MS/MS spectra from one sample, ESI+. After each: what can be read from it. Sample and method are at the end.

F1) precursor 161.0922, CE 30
56.050 100 C3H6N+
60.045 4 C2H6NO+
84.044 10 C4H6NO+
98.060 6 C5H8NO+
101.071 22 C4H9N2O+
102.055 24 C4H8NO2+
115.087 34 C5H11N2O+
119.082 4
143.082 10 C6H11N2O2+
144.066 76 C6H10NO3+
161.092 24 precursor
ID: [M+H]+ of C6H12N2O3; best candidate, uncertain: 4-Acetamido-2-aminobutanoic acid, CC(=O)NCCC(N)C(=O)O. Likely class: Carboxylic acids and derivatives. A better scan would help confirm this. (p = 0.59). Retention 485 s.
Ranked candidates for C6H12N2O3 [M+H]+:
- 4-Acetamido-2-aminobutanoic acid, CC(=O)NCCC(N)C(=O)O 59%
- 2-acetamido-4-aminobutanoic acid, CC(=O)NC(CCN)C(=O)O 7%
- other 34%

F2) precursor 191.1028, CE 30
62.060 7 C2H8NO+
84.045 20 C4H6NO+
110.060 3
124.039 4
128.071 62 C6H10NO2+
130.050 64 C5H8NO3+
145.097 22 C6H13N2O2+
156.066 100 C7H10NO3+
174.076 70 C7H12NO4+
191.103 39 precursor
ID: [M+H]+ of C7H14N2O4; best candidate, uncertain: 5-amino-2-(2-hydroxyethylamino)-5-oxopentanoic acid, NC(=O)CCC(NCCO)C(=O)O. (p = 0.56). Retention 491 s.
Ranked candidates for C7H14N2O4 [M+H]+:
- 5-amino-2-(2-hydroxyethylamino)-5-oxopentanoic acid, NC(=O)CCC(NCCO)C(=O)O 56%
- other 44%

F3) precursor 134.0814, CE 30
70.065 63 C4H8N+
71.049 100 C4H7O+
74.024 3
88.076 75 C4H10NO+
116.071 8 C5H10NO2+
134.081 19 precursor
ID: [M+H]+ of C5H11NO3, probably NC(CCCO)C(=O)O. (p = 0.74). Retention 491 s.
Ranked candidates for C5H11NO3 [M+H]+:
- NC(CCCO)C(=O)O 74%
- other 26%

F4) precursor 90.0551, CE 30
61.029 10 C2H5O2+
70.065 2
72.045 53 C3H6NO+
72.081 18
73.029 6 C3H5O2+
90.055 100 precursor
ID: Ion C3H8NO2+, likely [M+H]+ of C3H7NO2; structure open. A better scan would help confirm this. (p = 0.93). Retention 476 s.
Ranked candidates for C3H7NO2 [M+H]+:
- beta-Alanine, NCCC(=O)O 21%
- other 79%

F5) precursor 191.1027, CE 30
82.065 4
84.044 22 C4H6NO+
110.060 4
128.071 65 C6H10NO2+
130.050 63 C5H8NO3+
145.097 22 C6H13N2O2+
156.066 100 C7H10NO3+
174.076 55 C7H12NO4+
191.103 30 precursor
ID: [M+H]+ of C7H14N2O4; best candidate, uncertain: 5-amino-2-(2-hydroxyethylamino)-5-oxopentanoic acid, NC(=O)CCC(NCCO)C(=O)O. (p = 0.56). Retention 484 s.
Ranked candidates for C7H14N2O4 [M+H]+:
- 5-amino-2-(2-hydroxyethylamino)-5-oxopentanoic acid, NC(=O)CCC(NCCO)C(=O)O 56%
- other 44%

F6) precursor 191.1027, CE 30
82.065 3
84.045 19 C4H6NO+
110.060 4
128.071 60 C6H10NO2+
130.050 61 C5H8NO3+
145.097 24 C6H13N2O2+
156.066 100 C7H10NO3+
174.076 67 C7H12NO4+
191.103 38 precursor
ID: [M+H]+ of C7H14N2O4; best candidate, uncertain: 5-amino-2-(2-hydroxyethylamino)-5-oxopentanoic acid, NC(=O)CCC(NCCO)C(=O)O. (p = 0.56). Retention 488 s.
Ranked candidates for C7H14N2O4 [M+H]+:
- 5-amino-2-(2-hydroxyethylamino)-5-oxopentanoic acid, NC(=O)CCC(NCCO)C(=O)O 56%
- other 44%

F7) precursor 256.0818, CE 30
73.028 19 C3H5O2+
115.039 3
124.039 100 C6H6NO2+ from *[n+]1cccc(C(=O)[O-])c1
256.081 4 precursor
ID: [M]+ of C11H14NO6, probably ribosylnicotinic acid, O=C([O-])c1ccc[n+](C2OC(CO)C(O)C2O)c1. Likely class: Organooxygen compounds. (p = 0.82). Retention 481 s.
Ranked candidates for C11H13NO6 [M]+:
- ribosylnicotinic acid, O=C([O-])c1ccc[n+](C2OC(CO)C(O)C2O)c1 82%
- other 18%

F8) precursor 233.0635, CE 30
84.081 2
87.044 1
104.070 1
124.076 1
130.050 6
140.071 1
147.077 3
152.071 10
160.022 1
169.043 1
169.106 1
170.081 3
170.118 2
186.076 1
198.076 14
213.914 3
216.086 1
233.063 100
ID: Low-mass fragments fit 140.071 C7H10NO2+, 130.050 C5H8NO3+, 87.044 C4H7O2+. Formula: undetermined. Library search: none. Retention 479 s.

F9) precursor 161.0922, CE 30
56.050 61 C3H6N+
60.045 5 C2H6NO+
84.045 39 C4H6NO+
98.060 4 C5H8NO+
101.071 18 C4H9N2O+
102.055 55 C4H8NO2+
115.087 45 C5H11N2O+
130.050 15 C5H8NO3+
143.082 8 C6H11N2O2+
144.066 100 C6H10NO3+
161.092 40 precursor
ID: [M+H]+ of C6H12N2O3; best candidate, uncertain: N5-methylglutamine, CNC(=O)CCC(N)C(=O)O. Likely class: Carboxylic acids and derivatives. (p = 0.65). Retention 482 s.
Ranked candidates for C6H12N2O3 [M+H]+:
- N5-methylglutamine, CNC(=O)CCC(N)C(=O)O 65%
- other 35%

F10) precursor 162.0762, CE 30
55.055 4 C4H7+
56.050 14 C3H6N+
60.045 7 C2H6NO+
68.050 4
69.034 3
70.065 4
72.045 10 C3H6NO+
74.060 3
76.039 11 C2H6NO2+
79.054 5
80.050 5 C5H6N+
81.070 28
84.045 25 C4H6NO+
85.028 5 C4H5O2+
96.044 8 C5H6NO+
96.081 27
97.029 10 C5H5O2+
98.060 28 C5H8NO+
98.097 100
101.024 5 C4H5O3+
102.055 4
103.039 4 C4H7O3+
114.055 43 C5H8NO2+
115.039 3
116.034 6 C4H6NO3+
116.071 29 C5H10NO2+
126.055 11 C6H8NO2+
127.039 6 C6H7O3+
132.066 12 C5H10NO3+
134.081 4
144.066 39 C6H10NO3+
162.077 61 precursor
ID: The ion is C6H12NO4+. (p = 1.00). Retention 491 s.

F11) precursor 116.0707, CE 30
70.065 100 C4H8N+ pyrrolinium (proline/pyrrolidine immonium)
116.071 24 precursor
ID: [M+H]+ of C5H9NO2, probably Proline, O=C(O)C1CCCN1. Likely class: Carboxylic acids and derivatives. A better scan would help confirm this. (p = 0.84). Retention 489 s.
Ranked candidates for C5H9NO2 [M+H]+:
- Proline, O=C(O)C1CCCN1 84%
- other 16%

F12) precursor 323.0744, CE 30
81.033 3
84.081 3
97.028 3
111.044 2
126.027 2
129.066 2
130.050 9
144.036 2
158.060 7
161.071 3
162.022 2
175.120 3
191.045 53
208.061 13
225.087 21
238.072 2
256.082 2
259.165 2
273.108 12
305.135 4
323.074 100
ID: The ion is C10H20KO9+. This ion alone may not settle the call. Retention 486 s.

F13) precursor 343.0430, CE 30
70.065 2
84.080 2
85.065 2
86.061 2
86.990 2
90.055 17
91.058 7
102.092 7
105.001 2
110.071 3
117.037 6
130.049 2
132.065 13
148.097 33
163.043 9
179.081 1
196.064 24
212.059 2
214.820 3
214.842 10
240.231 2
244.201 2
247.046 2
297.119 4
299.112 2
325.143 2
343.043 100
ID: The ion is C12H16KO9+. This ion alone may not settle the call. Retention 483 s.

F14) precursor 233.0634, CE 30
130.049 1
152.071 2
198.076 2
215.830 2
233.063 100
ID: Tentative composition C7H14NaO7+. This ion alone may not settle the call. Retention 476 s.

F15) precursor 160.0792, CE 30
53.039 6 C4H5+
55.055 6 C4H7+
61.011 16 C2H5S+
65.006 22 CH5OS+
67.054 30 C5H7+
69.070 35 C5H9+
70.065 8 C4H8N+
74.990 3
77.039 3
79.054 11 C6H7+
95.049 37 C6H7O+
96.081 100 C6H10N+
105.045 11
115.058 17 C6H11S+
142.996 16
143.053 3
160.079 79 precursor
ID: [M+H]+ of C7H13NOS; a weak lead is 6-methylsulfinylhexanenitrile, C[S+]([O-])CCCCCC#N or something close to it. (p = 0.51). Retention 475 s.
Ranked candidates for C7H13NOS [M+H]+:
- 6-methylsulfinylhexanenitrile, C[S+]([O-])CCCCCC#N 32%
- 6-(methylthio)hexanenitrile oxide, CSCCCCCC#[N+][O-] 7%
- other 61%

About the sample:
Sample origin: Arabidopsis thaliana
Mass spectrometer: Thermo Q Exactive HF hybrid Orbitrap
This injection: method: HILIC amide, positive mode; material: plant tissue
Study: Arabidopsis Nit1 knockout metabolomics
